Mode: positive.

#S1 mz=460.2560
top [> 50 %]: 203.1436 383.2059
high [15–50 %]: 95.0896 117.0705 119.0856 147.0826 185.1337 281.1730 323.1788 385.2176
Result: Best ion formula, uncertain: C22H38NO9+. This scan alone may not settle the call. RT 4.9 min.

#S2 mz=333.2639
top [> 50 %]: 279.2331 [C18H31O2+]
high [15–50 %]: 123.1185 127.1126 [C8H15O+] 135.1179 [C10H15+] 187.1342 280.2349 297.2436 [C18H33O3+] 331.2013
mid [4–15 %]: 121.1023 201.1469
Result: Ion formula C18H37O5+; adduct and structure open. This scan alone may not settle the call. RT 4.9 min.
Ranked candidates for C18H36O5 [M+H]+: Isophloionolic acid, O=C(O)CCCCCCCC(O)C(O)CCCCCCCCO 13% | 9,10,13-trihydroxystearic acid, CCCCCC(O)CCC(O)C(O)CCCCCCCC(=O)O 4% | 9,10,12-trihydroxyoctadecanoic acid, CCCCCCC(O)CC(O)C(O)CCCCCCCC(=O)O 3% | none of these 80%

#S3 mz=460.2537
top [> 50 %]: 203.1425 [C14H19O+] 383.2050 [C20H31O7+]
high [15–50 %]: 95.0476 119.0842 143.0850 [C11H11+] 145.0995 204.1491 263.1660 [C19H21N+•] 323.1825 384.2016 [C19H30NO7+]
Result: Best ion formula, uncertain: C22H38NO9+. RT 4.9 min.

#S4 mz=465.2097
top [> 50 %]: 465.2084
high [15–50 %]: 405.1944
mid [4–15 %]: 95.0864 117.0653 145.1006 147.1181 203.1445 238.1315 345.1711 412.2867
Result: Best ion formula, uncertain: C22H34NaO9+. This scan alone may not settle the call. RT 4.9 min.

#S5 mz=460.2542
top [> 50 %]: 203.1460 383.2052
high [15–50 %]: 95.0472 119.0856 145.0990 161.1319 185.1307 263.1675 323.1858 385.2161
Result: Best ion formula, uncertain: C22H38NO9+. This scan alone may not settle the call. RT 4.9 min.

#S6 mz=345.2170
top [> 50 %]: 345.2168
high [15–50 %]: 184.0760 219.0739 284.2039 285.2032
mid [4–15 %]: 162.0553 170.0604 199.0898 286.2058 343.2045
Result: Unassigned. RT 4.9 min.

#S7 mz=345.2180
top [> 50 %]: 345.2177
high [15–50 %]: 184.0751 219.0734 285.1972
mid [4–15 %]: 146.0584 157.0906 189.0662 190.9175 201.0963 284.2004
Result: Neutral losses: C2H4O2 to 285.1972. RT 4.9 min.

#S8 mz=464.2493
top [> 50 %]: 147.1162 [C11H15+]
high [15–50 %]: 207.1379 [C13H19O2+] 387.1989 388.2125 464.2507 [C21H38NO10+ precursor]
mid [4–15 %]: 91.0549 [C7H7+] 119.0865 [C9H11+] 148.1233 163.1453 205.1547
Result: Ion C21H38NO10+, likely [M+NH4]+ of C21H34O10; structure open. This scan alone may not settle the call. RT 5.0 min.

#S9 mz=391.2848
top [> 50 %]: 355.2632 [C24H35O2+] 373.2742 [C24H37O3+]
high [15–50 %]: 215.1773 309.2598 327.2704 337.2531 [C24H33O+] 356.2719 [C24H36O2+•] 374.2748 389.2664 391.2793
Result: Ion formula C24H39O4+; adduct and structure open. Class: Steroids and steroid derivatives. This scan alone may not settle the call. RT 5.0 min.
Ranked candidates for C24H38O4 [M+H]+: 12-Ketolithocholic acid, CC(CCC(=O)O)C1CCC2C3CCC4CC(O)CCC4(C)C3CC(=O)C12C 9% | 3beta-Hydroxy-11-oxo-5beta-cholan-24-oic Acid, CC(CCC(=O)O)C1CCC2C3CCC4CC(O)CCC4(C)C3C(=O)CC12C 4% | none of these 87%

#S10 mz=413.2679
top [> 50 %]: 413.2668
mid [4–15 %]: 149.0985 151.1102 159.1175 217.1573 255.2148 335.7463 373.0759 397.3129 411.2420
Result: Best ion formula, uncertain: C24H38NaO4+. This scan alone may not settle the call. RT 5.0 min.

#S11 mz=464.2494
top [> 50 %]: 147.1169 [C11H15+] 387.2004 [C19H31O8+]
mid [4–15 %]: 105.0706 [C8H9+] 119.0850 [C9H11+] 148.1212 207.1380 [C13H19O2+] 265.1813 [C16H25O3+] 325.2010 [C18H29O5+] 327.1815 [C17H27O6+] 388.2026
Result: Best ion formula, uncertain: C21H38NO10+. RT 5.0 min.

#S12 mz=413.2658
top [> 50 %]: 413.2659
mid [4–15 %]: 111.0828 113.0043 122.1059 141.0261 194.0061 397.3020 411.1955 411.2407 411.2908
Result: Unknown. RT 5.0 min.

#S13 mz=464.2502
top [> 50 %]: 147.1171 [C11H15+]
high [15–50 %]: 119.0855 [C9H11+] 205.1589 [C14H21O+] 385.2220 [C20H33O7+] 387.2049
mid [4–15 %]: 105.0720 187.1484 [C14H19+] 265.1800 [C16H25O3+] 325.2009 [C18H29O5+] 388.2055
Result: Best ion formula, uncertain: C21H38NO10+. RT 5.0 min.

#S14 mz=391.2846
top [> 50 %]: 355.2626 [C24H35O2+] 373.2729 [C24H37O3+] 391.2836 [C24H39O4+ precursor]
high [15–50 %]: 309.2567 [C23H33+] 327.2678 [C23H35O+] 337.2550 356.2664
mid [4–15 %]: 133.1007 147.1168 [C11H15+] 389.2646
Result: Ion formula C24H39O4+; adduct and structure open. This scan alone may not settle the call. RT 5.0 min.

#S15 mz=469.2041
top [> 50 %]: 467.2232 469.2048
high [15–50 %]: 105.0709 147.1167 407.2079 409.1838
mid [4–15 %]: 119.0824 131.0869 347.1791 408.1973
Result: Best ion formula, uncertain: C21H34NaO10+. This scan alone may not settle the call. RT 5.0 min.

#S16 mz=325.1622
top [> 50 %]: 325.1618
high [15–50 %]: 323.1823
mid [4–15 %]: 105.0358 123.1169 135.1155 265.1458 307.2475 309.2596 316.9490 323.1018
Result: Best ion formula, uncertain: C15H26NaO6+. This scan alone may not settle the call. RT 5.0 min.

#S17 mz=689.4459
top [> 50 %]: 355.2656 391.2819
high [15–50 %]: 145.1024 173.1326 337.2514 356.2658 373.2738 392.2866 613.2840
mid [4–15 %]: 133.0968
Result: Small ions: 173.1326 C13H17+. RT 5.0 min.

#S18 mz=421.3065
top [> 50 %]: 403.2970 [C24H39N2O3+]
high [15–50 %]: 391.1495
mid [4–15 %]: 84.0496 157.0671 175.0747 [C11H11O2+] 203.1489 400.1407 404.2978 407.3008 409.1562
Result: Best ion formula, uncertain: C24H41N2O4+. RT 5.0 min.
Ranked candidates for C24H37NO4 [M+NH4]+: Edifolone, CC12CCC3C(CC=C4CC5(CCC43CCN)OCCO5)C1CCC21OCCO1 22% | none of these 78%

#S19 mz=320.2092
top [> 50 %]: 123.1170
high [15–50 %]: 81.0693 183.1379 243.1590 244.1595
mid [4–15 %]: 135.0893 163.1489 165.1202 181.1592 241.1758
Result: Small ions: 163.1489 C12H19+, 123.1170 C9H15+, 81.0693 C6H9+. RT 5.0 min.

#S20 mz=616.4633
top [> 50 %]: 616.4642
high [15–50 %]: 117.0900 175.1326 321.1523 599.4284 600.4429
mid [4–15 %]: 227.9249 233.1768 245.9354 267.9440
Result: Best ion formula, uncertain: C30H66NO11+. This scan alone may not settle the call. RT 5.1 min.

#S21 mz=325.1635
top [> 50 %]: 325.1621 [C15H26NaO6+ precursor]
high [15–50 %]: 123.1167 [C9H15+] 265.1411 [C13H22NaO4+] 323.1855
mid [4–15 %]: 81.0705 [C6H9+] 119.0861 [C9H11+] 124.1202 205.1188 263.1631 [C14H24NaO3+] 264.1585
Result: Best ion formula, uncertain: C15H26NaO6+. This scan alone may not settle the call. RT 5.1 min.

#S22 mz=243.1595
top [> 50 %]: 81.0708 [C6H9+] 123.1173 [C9H15+]
mid [4–15 %]: 82.0766 95.0865 [C7H11+] 100.0873 124.1170 183.1406 223.1105 231.1131 243.1600 [C13H23O4+ precursor]
Result: Ion C13H23O4+, likely [M+H]+ of C13H22O4; structure open. This scan alone may not settle the call. RT 5.1 min.

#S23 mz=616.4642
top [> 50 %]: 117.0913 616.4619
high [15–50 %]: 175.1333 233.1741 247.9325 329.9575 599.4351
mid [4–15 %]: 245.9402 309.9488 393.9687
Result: [M+NH4]+ of C30H62O11; a weak lead is PPG (10), CC(O)COC(C)COC(C)COC(C)COC(C)COC(C)COC(C)COC(C)COC(C)COC(C)CO or something close to it. RT 5.1 min.

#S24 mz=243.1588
top [> 50 %]: 123.1168 [C9H15+]
high [15–50 %]: 81.0704 [C6H9+]
mid [4–15 %]: 79.0550 [C6H7+] 95.0844 109.1059 124.0674 124.1179 183.1363 243.1617 [C13H23O4+ precursor]
Result: Ion C13H23O4+, likely [M+H]+ of C13H22O4; structure open. This scan alone may not settle the call. RT 5.1 min.

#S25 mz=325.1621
top [> 50 %]: 325.1625 [C15H26NaO6+ precursor]
high [15–50 %]: 123.1171 [C9H15+] 323.1861
mid [4–15 %]: 163.1466 263.1606 265.1416 [C13H22NaO4+]
low [≤ 4 %]: 81.0690 [C6H9+] 95.0487 [C6H7O+] 147.1173 [C11H15+] 266.1404
Result: Best ion formula, uncertain: C15H26NaO6+. This scan alone may not settle the call. RT 5.1 min.

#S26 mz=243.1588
top [> 50 %]: 123.1161 [C9H15+]
high [15–50 %]: 81.0699 [C6H9+]
mid [4–15 %]: 124.1206 142.1613 183.1384 [C11H19O2+] 184.1424 186.2163 224.1264
Result: Ion C13H23O4+, likely [M+H]+ of C13H22O4; structure open. This scan alone may not settle the call. RT 5.1 min.

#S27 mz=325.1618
top [> 50 %]: 325.1612 [C15H26NaO6+ precursor]
high [15–50 %]: 123.1164 [C9H15+] 323.1875
mid [4–15 %]: 81.0695 [C6H9+] 124.1198 243.1566 [C11H24NaO4+] 263.1599 265.1400 [C13H22NaO4+]
low [≤ 4 %]: 163.1483 [C12H19+] 183.1367 [C9H20NaO2+]
Result: Best ion formula, uncertain: C15H26NaO6+. This scan alone may not settle the call. RT 5.1 min.

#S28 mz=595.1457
top [> 50 %]: 149.0237 [C8H5O3+] 193.0490 [C10H9O4+] 237.0755 [C12H13O5+] 385.0903 [C20H17O8+] 577.1330 [C30H25O12+]
high [15–50 %]: 349.1856 359.0731 386.0953 429.1201 [C22H21O9+] 578.1423 [C30H26O12+•]
Result: [M+H]+ of C30H26O13; best candidate, uncertain: O=C(O)c1ccc(C(=O)OCCOC(=O)c2ccc(C(=O)OCCOC(=O)c3ccc(C(=O)OCCO)cc3)cc2)cc1. RT 5.1 min.
Ranked candidates for C30H26O13 [M+H]+: O=C(O)c1ccc(C(=O)OCCOC(=O)c2ccc(C(=O)OCCOC(=O)c3ccc(C(=O)OCCO)cc3)cc2)cc1 57% | none of these 43%

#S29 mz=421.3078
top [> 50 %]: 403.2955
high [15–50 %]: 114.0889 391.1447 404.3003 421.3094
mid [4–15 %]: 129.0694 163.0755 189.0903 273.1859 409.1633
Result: Best ion formula, uncertain: C27H42NaO2+. Another ion of the same compound would help confirm this. RT 5.1 min.

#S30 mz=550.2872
top [> 50 %]: 173.1317 [C13H17+] 473.2371 [C23H37O10+]
high [15–50 %]: 131.0847 [C10H11+] 145.1006 [C11H13+] 174.1364 233.1534 [C15H21O2+] 411.2396 [C22H35O7+] 471.2589 [C24H39O9+] 474.2434 550.2849 [C25H44NO12+ precursor]
Result: Best ion formula, uncertain: C25H44NO12+. This scan alone may not settle the call. RT 5.2 min.

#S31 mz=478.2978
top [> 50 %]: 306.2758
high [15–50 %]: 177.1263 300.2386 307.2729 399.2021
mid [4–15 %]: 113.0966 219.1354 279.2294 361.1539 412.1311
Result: Small ions: 113.0966 C7H13O+. RT 5.2 min.

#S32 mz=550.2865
top [> 50 %]: 173.1330 [C13H17+] 233.1542 [C15H21O2+] 473.2381 [C23H37O10+]
high [15–50 %]: 131.0875 145.1030 174.1365 231.1749 [C16H23O+] 411.2395 [C22H35O7+] 471.2509
mid [4–15 %]: 413.2161 [C21H33O8+]
Result: Best ion formula, uncertain: C25H44NO12+. This scan alone may not settle the call. RT 5.2 min.

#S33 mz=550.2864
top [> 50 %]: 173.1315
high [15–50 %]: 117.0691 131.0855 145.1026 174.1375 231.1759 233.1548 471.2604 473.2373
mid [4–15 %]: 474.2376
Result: Best ion formula, uncertain: C25H44NO12+. This scan alone may not settle the call. RT 5.2 min.

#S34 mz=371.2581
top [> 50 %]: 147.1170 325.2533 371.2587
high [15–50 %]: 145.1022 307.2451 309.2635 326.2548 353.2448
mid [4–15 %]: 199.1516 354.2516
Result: Ion formula C24H35O3+; adduct and structure open. This scan alone may not settle the call. RT 5.2 min.

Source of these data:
Organism: Homo sapiens
Mass spectrometer: maXis
Preparation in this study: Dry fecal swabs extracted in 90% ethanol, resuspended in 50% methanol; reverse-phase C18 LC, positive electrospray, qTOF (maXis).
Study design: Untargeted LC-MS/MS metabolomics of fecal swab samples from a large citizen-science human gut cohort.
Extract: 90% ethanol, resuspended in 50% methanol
Material: feces
Clinical group: unhealthy (not otherwise specified)
Project: AmericanGut3K dataset
